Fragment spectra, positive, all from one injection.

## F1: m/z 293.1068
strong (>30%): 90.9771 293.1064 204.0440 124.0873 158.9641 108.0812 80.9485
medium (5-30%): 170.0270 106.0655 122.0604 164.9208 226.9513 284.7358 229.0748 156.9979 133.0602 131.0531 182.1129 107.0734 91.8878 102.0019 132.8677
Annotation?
No confident match or formula. Observed at 3.2 min.

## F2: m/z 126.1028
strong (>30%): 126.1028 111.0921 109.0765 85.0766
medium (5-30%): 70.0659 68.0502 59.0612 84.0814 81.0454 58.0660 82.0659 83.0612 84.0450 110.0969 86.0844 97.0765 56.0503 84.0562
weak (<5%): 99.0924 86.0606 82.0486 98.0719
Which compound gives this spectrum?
Composition C6H12N3+; not identified further. (p = 1.00). Observed at 7.8 min.
Peaks: m/z 126.1028 C6H12N3+ (precursor); m/z 109.0765 C6H9N2+; m/z 99.0924 C5H11N2+; m/z 98.0719 C4H8N3+; m/z 97.0765 C5H9N2+; m/z 85.0766 C4H9N2+; m/z 84.0814 C5H10N+; m/z 84.0562 C3H6N3+; m/z 83.0612 C4H7N2+; m/z 82.0659 C5H8N+; m/z 81.0454 C4H5N2+; m/z 70.0659 C4H8N+; m/z 68.0502 C4H6N+; m/z 59.0612 C2H7N2+; m/z 58.0660 C3H8N+; m/z 56.0503 C3H6N+

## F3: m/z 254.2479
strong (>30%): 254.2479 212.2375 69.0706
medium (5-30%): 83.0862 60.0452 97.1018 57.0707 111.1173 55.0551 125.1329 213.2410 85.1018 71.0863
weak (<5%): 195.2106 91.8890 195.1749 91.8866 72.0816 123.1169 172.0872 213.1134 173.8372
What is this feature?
Ion C16H32NO+, likely [M+H]+ of C16H31NO; structure open. (p = 0.81). Observed at 8.2 min.
Peaks: m/z 254.2479 C16H32NO+ (precursor); m/z 212.2375 C14H30N+; m/z 195.2106 C14H27+; m/z 195.1749 C13H23O+; m/z 125.1329 C9H17+; m/z 123.1169 C9H15+; m/z 111.1173 C8H15+; m/z 97.1018 C7H13+; m/z 85.1018 C6H13+; m/z 83.0862 C6H11+; m/z 72.0816 C4H10N+; m/z 71.0863 C5H11+; m/z 69.0706 C5H9+; m/z 60.0452 C2H6NO+; m/z 57.0707 C4H9+; m/z 55.0551 C4H7+

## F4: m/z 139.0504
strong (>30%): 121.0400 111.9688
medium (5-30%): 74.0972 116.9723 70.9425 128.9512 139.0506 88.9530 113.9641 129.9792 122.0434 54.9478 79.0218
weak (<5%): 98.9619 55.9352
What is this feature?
Ion C6H7N2O2+, likely [M+H]+ of C6H6N2O2; structure open. Some main peaks are unassigned, so the spectrum may be mixed. Observed at 0.3 min.

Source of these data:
Instrument: Q Exactive
Study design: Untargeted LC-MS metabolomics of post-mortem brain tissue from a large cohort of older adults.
Run type: blank
Dataset: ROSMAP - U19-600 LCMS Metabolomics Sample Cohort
